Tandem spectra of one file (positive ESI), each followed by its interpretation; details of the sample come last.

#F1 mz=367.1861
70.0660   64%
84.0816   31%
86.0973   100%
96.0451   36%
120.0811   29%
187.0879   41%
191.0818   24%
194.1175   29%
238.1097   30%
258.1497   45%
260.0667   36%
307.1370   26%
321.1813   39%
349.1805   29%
C18H27N2O6+; most likely C18H26N2O6 as [M+H]+. No structure assigned. tR 8.1 min.
Assigned peaks: 321.1813: C17H25N2O4+ loss of CH2O2; 258.1497: C16H20NO2+; 191.0818: C10H11N2O2+; 187.0879: C11H11N2O+; 120.0811: C8H10N+; 96.0451: C5H6NO+; 86.0973: C5H12N+; 84.0816: C5H10N+; 70.0660: C4H8N+

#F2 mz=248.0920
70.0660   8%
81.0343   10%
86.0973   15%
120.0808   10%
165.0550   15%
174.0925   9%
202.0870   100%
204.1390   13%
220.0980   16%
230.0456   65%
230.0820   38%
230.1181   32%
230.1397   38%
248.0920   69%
C13H14NO4+; most likely C13H13NO4 as [M+H]+. No structure assigned. tR 8.1 min.
Assigned peaks: 248.0920: C13H14NO4+ precursor; 230.0820: C13H12NO3+ loss of H2O; 220.0980: C12H14NO3+ loss of CO; 202.0870: C12H12NO2+ loss of CH2O2; 174.0925: C11H12NO+ loss of C2H2O3; 165.0550: C9H9O3+ loss of C4H5NO; 120.0808: C8H10N+; 81.0343: C5H5O+; 70.0660: C4H8N+
Candidates for C13H13NO4 [M+H]+, with the chance of each: 2-(but-2-ynoylamino)-3-(4-hydroxyphenyl)propanoic acid, CC#CC(=O)NC(Cc1ccc(O)cc1)C(=O)O (0.31); other (0.69)

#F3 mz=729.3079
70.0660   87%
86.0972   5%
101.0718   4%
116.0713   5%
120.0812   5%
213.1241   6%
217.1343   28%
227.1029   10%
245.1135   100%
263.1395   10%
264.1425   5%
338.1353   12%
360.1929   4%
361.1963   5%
Tentative composition C34H45N6O12+. tR 8.1 min.
Assigned peaks: 361.1963: C28H25+; 360.1929: C19H26N3O4+; 338.1353: C15H20N3O6+; 263.1395: C14H19N2O3+; 245.1135: C10H17N2O5+; 227.1029: C10H15N2O4+; 217.1343: C13H17N2O+; 213.1241: C10H17N2O3+; 120.0812: C8H10N+; 116.0713: C5H10NO2+; 86.0972: C5H12N+; 70.0660: C4H8N+

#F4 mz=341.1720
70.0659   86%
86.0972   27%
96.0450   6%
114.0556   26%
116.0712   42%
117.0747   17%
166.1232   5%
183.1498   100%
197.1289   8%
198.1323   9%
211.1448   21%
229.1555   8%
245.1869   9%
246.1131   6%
C16H25N2O6+; most likely C16H24N2O6 as [M+H]+. No structure assigned. tR 8.1 min.
Assigned peaks: 246.1131: C14H16NO3+ loss of C2H9NO3; 229.1555: C11H21N2O3+; 211.1448: C11H19N2O2+; 197.1289: C10H17N2O2+; 183.1498: C10H19N2O+; 166.1232: C10H16NO+; 116.0712: C5H10NO2+; 114.0556: C5H8NO2+; 96.0450: C5H6NO+; 86.0972: C5H12N+; 70.0659: C4H8N+

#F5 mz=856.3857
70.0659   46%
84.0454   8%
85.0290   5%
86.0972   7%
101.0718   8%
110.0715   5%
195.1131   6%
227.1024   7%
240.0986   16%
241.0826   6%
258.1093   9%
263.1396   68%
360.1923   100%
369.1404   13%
Small ions: 110.0715 C5H8N3+, 101.0718 C4H9N2O+, 86.0972 C5H12N+, 70.0659 C4H8N+. tR 8.1 min.

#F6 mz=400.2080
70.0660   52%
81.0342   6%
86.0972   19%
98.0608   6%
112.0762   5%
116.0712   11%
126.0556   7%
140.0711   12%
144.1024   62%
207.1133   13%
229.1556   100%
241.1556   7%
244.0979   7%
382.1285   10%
Small ions: 144.1024 C7H14NO2+, 140.0711 C7H10NO2+, 126.0556 C6H8NO2+, 116.0712 C5H10NO2+, 98.0608 C5H8NO+, 86.0972 C5H12N+, 81.0342 C5H5O+, 70.0660 C4H8N+. Ranked ion formulas (unconfirmed): C18H30N3O7+ 0.48. tR 8.1 min.

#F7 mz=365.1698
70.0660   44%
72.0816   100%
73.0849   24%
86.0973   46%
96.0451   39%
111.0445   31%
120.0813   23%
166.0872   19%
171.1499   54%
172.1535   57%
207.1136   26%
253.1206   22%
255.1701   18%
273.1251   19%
Tentative composition C18H25N2O6+. This ion alone may not settle the call. tR 8.1 min.
Assigned peaks: 273.1251: C15H17N2O3+ loss of C3H8O3; 207.1136: C11H15N2O2+; 171.1499: C9H19N2O+; 166.0872: C9H12NO2+; 120.0813: C8H10N+; 111.0445: C6H7O2+; 96.0451: C5H6NO+; 86.0973: C5H12N+; 72.0816: C4H10N+; 70.0660: C4H8N+

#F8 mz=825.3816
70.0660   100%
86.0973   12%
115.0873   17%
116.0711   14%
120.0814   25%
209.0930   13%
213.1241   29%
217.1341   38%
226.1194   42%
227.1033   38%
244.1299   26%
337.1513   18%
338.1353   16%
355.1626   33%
Small ions: 120.0814 C8H10N+, 116.0711 C5H10NO2+, 115.0873 C5H11N2O+, 86.0973 C5H12N+, 70.0660 C4H8N+. tR 8.1 min.

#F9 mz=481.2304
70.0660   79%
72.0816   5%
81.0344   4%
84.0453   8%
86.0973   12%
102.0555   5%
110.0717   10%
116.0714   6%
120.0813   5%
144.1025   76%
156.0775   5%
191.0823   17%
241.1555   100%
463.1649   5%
Small ions: 144.1025 C7H14NO2+, 116.0714 C5H10NO2+, 110.0717 C5H8N3+, 86.0973 C5H12N+, 84.0453 C4H6NO+, 70.0660 C4H8N+. tR 8.1 min.

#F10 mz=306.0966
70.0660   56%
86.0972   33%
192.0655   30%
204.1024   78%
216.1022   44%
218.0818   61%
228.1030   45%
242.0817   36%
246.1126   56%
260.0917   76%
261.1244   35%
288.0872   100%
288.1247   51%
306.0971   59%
Tentative composition C15H16NO6+. tR 8.1 min.
Assigned peaks: 306.0971: C15H16NO6+ precursor; 288.0872: C15H14NO5+ loss of H2O; 242.0817: C14H12NO3+ loss of CH2O2 + H2O; 228.1030: C14H14NO2+ loss of CH2O4; 218.0818: C12H12NO3+ loss of C3H4O3; 216.1022: C13H14NO2+ loss of C2H2O4; 204.1024: C12H14NO2+; 192.0655: C10H10NO3+; 70.0660: C4H8N+

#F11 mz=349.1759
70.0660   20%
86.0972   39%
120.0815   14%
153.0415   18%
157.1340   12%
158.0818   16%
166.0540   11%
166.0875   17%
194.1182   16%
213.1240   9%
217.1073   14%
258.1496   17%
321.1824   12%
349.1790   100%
Tentative composition C18H25N2O5+. tR 8.1 min.
Assigned peaks: 349.1790: C18H25N2O5+ precursor; 321.1824: C17H25N2O4+ loss of CO; 258.1496: C16H20NO2+ loss of C2H5NO3; 217.1073: C10H17O5+; 213.1240: C10H17N2O3+; 194.1182: C11H16NO2+; 166.0875: C9H12NO2+; 166.0540: C11H6N2+•; 158.0818: C7H12NO3+; 157.1340: C8H17N2O+; 120.0815: C8H10N+; 86.0972: C5H12N+; 70.0660: C4H8N+

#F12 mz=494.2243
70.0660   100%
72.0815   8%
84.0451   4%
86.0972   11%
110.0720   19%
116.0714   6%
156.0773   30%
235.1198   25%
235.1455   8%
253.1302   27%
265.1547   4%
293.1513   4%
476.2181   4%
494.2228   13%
Tentative composition C22H32N5O8+. tR 8.1 min.
Assigned peaks: 494.2228: C22H32N5O8+ precursor; 235.1455: C13H19N2O2+; 235.1198: C11H15N4O2+; 156.0773: C6H10N3O2+; 116.0714: C5H10NO2+; 110.0720: C5H8N3+; 86.0972: C5H12N+; 84.0451: C4H6NO+; 72.0815: C4H10N+; 70.0660: C4H8N+

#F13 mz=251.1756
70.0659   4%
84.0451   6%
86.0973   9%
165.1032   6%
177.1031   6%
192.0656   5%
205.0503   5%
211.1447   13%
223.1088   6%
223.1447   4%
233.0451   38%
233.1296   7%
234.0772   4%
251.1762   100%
Tentative composition C14H23N2O2+. This scan alone may not settle the call. tR 8.1 min.

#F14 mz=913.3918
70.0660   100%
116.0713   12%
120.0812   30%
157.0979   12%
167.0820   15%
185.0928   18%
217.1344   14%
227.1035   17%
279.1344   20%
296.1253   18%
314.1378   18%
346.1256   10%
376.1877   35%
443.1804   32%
Small ions: 167.0820 C8H11N2O2+, 157.0979 C7H13N2O2+, 120.0812 C8H10N+, 116.0713 C5H10NO2+, 70.0660 C4H8N+. tR 8.1 min.

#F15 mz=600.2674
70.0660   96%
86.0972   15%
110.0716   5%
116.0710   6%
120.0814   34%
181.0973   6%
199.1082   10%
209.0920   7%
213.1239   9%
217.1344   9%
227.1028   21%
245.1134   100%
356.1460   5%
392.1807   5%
C29H38N5O9+; most likely C29H37N5O9 as [M+H]+. No structure assigned. tR 8.1 min.
Assigned peaks: 356.1460: C15H22N3O7+; 227.1028: C10H15N2O4+; 217.1344: C13H17N2O+; 213.1239: C10H17N2O3+; 199.1082: C9H15N2O3+; 181.0973: C9H13N2O2+; 120.0814: C8H10N+; 116.0710: C5H10NO2+; 110.0716: C5H8N3+; 86.0972: C5H12N+; 70.0660: C4H8N+
Candidates for C29H37N5O9 [M+H]+, with the chance of each: O=C(O)CCC(NC(=O)C1CCCN1C(=O)C(Cc1ccccc1)NC(=O)C1CCCN1C(=O)C1CCC(=O)N1)C(=O)O (in silico) (0.15); other (0.85)

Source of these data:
Source given for the study: cereal vinegar sediment (food)
Acquired on: Q Exactive HF-X
Study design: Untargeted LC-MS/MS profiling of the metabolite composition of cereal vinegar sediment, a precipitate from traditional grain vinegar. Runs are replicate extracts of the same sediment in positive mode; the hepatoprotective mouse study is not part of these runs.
Extract: 80% methanol
Method: positive mode, HSS T3, Q Exactive HF-X
Material: cereal vinegar sediment
Study: LC-MS raw data for cereal vinegar sediments
Repository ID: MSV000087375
